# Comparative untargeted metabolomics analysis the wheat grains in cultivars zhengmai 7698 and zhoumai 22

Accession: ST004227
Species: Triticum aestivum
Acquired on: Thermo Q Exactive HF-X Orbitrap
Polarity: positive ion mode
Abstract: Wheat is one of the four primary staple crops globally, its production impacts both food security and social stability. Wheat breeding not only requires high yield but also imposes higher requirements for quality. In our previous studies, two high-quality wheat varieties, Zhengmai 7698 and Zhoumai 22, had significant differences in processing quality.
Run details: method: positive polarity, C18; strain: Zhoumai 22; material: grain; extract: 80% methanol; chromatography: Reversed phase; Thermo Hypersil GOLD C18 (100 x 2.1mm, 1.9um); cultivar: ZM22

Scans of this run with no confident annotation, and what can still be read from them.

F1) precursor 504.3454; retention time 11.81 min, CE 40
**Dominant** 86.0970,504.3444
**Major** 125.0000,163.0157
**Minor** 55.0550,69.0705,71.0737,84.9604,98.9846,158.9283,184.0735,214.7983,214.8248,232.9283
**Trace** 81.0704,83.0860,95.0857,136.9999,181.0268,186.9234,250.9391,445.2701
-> Tentative composition C26H51NO6P+. This spectrum alone may not be enough to confirm it.
Peaks:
55.0550 C4H7+
69.0705 C5H9+
81.0704 C6H9+
83.0860 C6H11+
86.0970 C5H12N+
95.0857 C7H11+
98.9846 H4O4P+
125.0000 C2H6O4P+
136.9999 C3H6O4P+
163.0157 C5H8O4P+
181.0268 C5H10O5P+
184.0735 C5H15NO4P+
504.3444 C26H51NO6P+ precursor

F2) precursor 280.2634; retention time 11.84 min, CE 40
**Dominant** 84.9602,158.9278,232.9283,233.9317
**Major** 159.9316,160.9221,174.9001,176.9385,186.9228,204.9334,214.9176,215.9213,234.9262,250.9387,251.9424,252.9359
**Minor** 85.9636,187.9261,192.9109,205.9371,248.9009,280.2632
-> Likely inorganic or metal-containing ion. The spectrum may be mixed.

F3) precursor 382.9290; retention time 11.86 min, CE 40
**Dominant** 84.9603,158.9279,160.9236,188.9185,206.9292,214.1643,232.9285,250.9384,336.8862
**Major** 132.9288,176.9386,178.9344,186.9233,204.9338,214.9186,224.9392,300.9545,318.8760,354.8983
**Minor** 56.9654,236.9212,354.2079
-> Likely inorganic or metal-containing ion.

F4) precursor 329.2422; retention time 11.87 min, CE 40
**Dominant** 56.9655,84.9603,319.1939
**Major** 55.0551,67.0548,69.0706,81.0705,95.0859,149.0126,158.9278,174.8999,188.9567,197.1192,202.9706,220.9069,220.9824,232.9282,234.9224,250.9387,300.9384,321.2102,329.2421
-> Fragments with one fitting formula: 95.0859 C7H11+, 81.0705 C6H9+, 69.0706 C5H9+, 67.0548 C5H7+, 55.0551 C4H7+.

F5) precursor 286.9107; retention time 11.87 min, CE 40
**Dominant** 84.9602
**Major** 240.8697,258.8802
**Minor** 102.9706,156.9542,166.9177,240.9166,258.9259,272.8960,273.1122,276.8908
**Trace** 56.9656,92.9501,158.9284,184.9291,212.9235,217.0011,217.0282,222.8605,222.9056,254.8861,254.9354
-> Likely inorganic or metal-containing ion.

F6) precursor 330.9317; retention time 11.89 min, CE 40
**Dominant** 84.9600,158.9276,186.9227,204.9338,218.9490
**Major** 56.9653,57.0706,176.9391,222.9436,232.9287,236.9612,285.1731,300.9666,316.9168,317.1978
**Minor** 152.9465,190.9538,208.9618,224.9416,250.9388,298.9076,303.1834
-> Likely inorganic or metal-containing ion.

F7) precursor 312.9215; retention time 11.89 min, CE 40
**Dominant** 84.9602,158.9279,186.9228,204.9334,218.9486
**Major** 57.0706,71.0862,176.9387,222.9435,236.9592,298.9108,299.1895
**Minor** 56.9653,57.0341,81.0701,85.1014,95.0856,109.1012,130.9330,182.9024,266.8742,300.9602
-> Likely inorganic or metal-containing ion. The spectrum may be mixed.

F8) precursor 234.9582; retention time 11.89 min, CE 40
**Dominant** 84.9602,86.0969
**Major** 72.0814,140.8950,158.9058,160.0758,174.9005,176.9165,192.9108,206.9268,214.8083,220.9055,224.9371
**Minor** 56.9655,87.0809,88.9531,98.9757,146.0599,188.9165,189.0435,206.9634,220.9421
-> Likely inorganic or metal-containing ion. The spectrum may be mixed.
